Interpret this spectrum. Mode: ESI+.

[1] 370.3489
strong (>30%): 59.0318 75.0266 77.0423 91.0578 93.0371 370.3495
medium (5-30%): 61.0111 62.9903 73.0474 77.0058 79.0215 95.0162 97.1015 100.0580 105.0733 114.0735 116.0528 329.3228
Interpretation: By mass alone: 97.1015 C7H13+. Eluted at 945 s.

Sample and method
Species: Arabidopsis thaliana
MS platform: Q Exactive
Preparation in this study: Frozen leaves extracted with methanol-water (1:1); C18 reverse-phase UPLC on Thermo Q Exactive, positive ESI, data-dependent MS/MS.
Run details: genotype: sulfotransferase 2a mutant; method: C18 reverse phase, positive ESI, Q Exactive; extract: methanol-water (1:1); setting: far-red enriched light; time: 3 h after wounding; treatment: wounding; material: leaves
Data set: Athaliana WT mutant 0-6h positive mode
MassIVE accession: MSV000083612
